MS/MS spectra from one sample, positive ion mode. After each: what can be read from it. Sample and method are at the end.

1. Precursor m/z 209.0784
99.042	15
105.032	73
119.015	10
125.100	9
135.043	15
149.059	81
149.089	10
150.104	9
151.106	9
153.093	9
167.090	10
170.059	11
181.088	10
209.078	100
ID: Best ion formula, uncertain: C9H14NaO4+. RT = 146 s

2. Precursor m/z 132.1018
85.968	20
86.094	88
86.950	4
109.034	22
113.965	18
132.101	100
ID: Best ion formula, uncertain: C6H14NO2+. RT = 159 s

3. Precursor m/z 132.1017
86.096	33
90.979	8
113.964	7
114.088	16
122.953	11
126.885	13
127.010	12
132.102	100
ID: Neutral losses: CH2O2 to 86.096. C6H14NO2+; most likely C6H13NO2 as [M+H]+. No structure assigned. RT = 157 s

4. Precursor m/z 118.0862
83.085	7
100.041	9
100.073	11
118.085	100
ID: Composition C5H12NO2+; not identified further. RT = 151 s

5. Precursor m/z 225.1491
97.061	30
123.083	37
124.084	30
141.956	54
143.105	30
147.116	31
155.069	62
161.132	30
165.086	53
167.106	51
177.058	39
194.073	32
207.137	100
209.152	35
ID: Neutral losses: CH2O2 + H2O to 161.132. Composition C13H21O3+; not identified further. Much of the strong signal is not assigned to this ion. RT = 148 s

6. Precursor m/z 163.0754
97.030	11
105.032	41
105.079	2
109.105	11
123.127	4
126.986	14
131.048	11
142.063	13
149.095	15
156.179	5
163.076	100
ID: Best ion formula, uncertain: C10H11O2+. This scan alone may not settle the call. RT = 158 s

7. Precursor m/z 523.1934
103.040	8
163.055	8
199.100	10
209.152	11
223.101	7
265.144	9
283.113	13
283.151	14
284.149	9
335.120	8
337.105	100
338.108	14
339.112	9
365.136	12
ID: Tentatively Ticagrelor, CCCSc1nc(NC2CC2c2ccc(F)c(F)c2)c2nnn(C3CC(OCCO)C(O)C3O)c2n1 (C23H28F2N6O4S, [M+H]+). RT = 149 s.
Possible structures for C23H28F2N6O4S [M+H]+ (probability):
  0.57 Ticagrelor, CCCSc1nc(NC2CC2c2ccc(F)c(F)c2)c2nnn(C3CC(OCCO)C(O)C3O)c2n1
  0.43 not listed

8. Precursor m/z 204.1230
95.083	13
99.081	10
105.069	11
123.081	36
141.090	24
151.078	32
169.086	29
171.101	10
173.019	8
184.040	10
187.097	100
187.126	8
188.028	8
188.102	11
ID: Neutral losses: NH3 to 187.097, H2O + NH3 to 169.086. C9H18NO4+; most likely C9H14O4 as [M+NH4]+. No structure assigned. This scan alone may not settle the call. RT = 147 s

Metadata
Organism or sample type: Homo sapiens
Instrument: maXis
Preparation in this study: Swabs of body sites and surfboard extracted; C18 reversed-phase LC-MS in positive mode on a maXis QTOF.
Study design: Skin and surface swab metabolomics of surfers sampled, covering body sites and the surfboard. The design compares body site and surfboard across volunteers.
Method: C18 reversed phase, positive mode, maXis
Material: skin swab: Foot
Dataset: Surferbiome Ireland
